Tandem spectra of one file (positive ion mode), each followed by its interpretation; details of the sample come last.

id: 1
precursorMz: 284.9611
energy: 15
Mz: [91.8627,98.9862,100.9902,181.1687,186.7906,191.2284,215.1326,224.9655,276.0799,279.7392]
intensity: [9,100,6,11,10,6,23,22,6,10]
Ion formula probably C6H13Cl3O4P+. Much of the strong signal is not assigned to this ion. Observed at 25.1 min.

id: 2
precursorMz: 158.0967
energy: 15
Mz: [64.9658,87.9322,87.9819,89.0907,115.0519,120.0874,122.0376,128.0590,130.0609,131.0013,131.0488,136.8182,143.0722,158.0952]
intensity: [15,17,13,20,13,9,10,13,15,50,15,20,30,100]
Ion formula C11H12N+; adduct and structure open. A better scan would help confirm this. Much of the strong signal is not assigned to this ion. Observed at 25.3 min.

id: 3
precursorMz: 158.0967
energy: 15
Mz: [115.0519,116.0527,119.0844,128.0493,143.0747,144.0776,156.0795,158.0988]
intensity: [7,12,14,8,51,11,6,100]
Ion formula C11H12N+; adduct and structure open. A better scan would help confirm this. Observed at 25.3 min.

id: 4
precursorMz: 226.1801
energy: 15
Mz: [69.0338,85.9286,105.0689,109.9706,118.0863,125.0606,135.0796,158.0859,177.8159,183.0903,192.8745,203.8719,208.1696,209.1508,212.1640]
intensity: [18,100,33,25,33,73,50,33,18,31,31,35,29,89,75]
Neutral losses: H2O to 208.1696. Small ions: 118.0863 C5H12NO2+. Observed at 25.4 min.

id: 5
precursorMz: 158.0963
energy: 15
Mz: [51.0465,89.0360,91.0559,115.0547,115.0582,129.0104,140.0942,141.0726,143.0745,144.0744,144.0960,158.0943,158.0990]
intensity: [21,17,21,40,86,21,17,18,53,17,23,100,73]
Ion formula probably C11H12N+. A better scan would help confirm this. Much of the strong signal is not assigned to this ion. Observed at 25.5 min.

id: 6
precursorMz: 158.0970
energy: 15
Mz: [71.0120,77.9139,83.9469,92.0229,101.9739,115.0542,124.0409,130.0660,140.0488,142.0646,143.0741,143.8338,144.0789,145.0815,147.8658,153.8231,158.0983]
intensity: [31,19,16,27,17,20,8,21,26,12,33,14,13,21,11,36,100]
Neutral losses: C2H4 to 130.0660. Observed at 25.8 min.

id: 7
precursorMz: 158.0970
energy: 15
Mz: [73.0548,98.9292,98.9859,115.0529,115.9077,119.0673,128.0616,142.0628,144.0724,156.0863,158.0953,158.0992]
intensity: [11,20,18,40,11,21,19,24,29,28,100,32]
Ion formula C11H12N+; adduct and structure open. A better scan would help confirm this. Observed at 25.8 min.

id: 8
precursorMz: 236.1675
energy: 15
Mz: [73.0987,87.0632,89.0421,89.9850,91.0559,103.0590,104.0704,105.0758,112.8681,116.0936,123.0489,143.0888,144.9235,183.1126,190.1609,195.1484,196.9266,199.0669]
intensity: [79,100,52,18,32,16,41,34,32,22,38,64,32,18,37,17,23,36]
Neutral losses: CH2O2 to 190.1609. Small ions: 104.0704 C4H10NO2+. Observed at 25.8 min.

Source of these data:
Instrument: Waters SYNAPT G2-S
